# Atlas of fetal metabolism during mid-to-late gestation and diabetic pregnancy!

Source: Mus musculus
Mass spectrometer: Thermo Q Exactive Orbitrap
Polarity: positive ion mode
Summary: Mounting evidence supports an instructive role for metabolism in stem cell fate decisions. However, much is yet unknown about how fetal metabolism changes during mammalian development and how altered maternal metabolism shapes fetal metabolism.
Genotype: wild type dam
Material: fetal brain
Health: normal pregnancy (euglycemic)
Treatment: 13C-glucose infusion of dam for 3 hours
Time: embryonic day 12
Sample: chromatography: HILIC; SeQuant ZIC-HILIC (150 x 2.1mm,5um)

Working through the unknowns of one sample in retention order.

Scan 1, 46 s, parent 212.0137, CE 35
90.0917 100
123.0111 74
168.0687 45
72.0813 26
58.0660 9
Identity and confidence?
Not annotated. The spectrum may be mixed.

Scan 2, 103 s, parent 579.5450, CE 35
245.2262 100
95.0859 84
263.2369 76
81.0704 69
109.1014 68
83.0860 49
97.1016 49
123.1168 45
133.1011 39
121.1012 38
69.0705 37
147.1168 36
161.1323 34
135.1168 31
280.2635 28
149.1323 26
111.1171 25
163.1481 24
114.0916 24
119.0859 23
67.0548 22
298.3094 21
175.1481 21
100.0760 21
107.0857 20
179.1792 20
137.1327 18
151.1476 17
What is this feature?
Formula candidates: C36H71N2O3+ 0.64. If right, neutral C36H70N2O3, [M+H]+. Assuming C36H71N2O3+: main product ions: 298.3094 C19H40NO+, 280.2635 C18H34NO+, 263.2369 C18H31O+, 245.2262 C18H29+, 179.1792 C13H23+, 175.1481 C13H19+, 163.1481 C12H19+, 161.1323 C12H17+, 151.1476 C11H19+, 149.1323 C11H17+, 147.1168 C11H15+, 137.1327 C10H17+, 135.1168 C10H15+, 133.1011 C10H13+, 123.1168 C9H15+, 121.1012 C9H13+, 119.0859 C9H11+, 114.0916 C6H12NO+, 111.1171 C8H15+, 109.1014 C8H13+, 107.0857 C8H11+, 100.0760 C5H10NO+, 97.1016 C7H13+, 95.0859 C7H11+, 83.0860 C6H11+, 81.0704 C6H9+, 69.0705 C5H9+, 67.0548 C5H7+.

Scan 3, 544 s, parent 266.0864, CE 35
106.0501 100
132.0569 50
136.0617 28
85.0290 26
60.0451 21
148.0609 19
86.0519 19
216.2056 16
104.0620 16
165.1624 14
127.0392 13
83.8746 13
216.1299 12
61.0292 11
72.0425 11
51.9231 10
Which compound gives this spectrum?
Fragments with one fitting formula: 127.0392 C6H7O3+, 106.0501 C3H8NO3+, 85.0290 C4H5O2+, 61.0292 C2H5O2+, 60.0451 C2H6NO+.

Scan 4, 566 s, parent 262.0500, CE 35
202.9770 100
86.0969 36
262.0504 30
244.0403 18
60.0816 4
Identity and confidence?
Formula candidates: C6H17NO6PS+ 0.30; C11H13NNaO3S+ 0.28; C10H14Cl2N3O+ 0.11. Mass differences fit H2O to 244.0403, C3H9N to 202.9770.

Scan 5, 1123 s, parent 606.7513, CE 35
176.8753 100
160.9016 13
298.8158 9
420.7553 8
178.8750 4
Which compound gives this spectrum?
Likely inorganic or metal-containing ion.
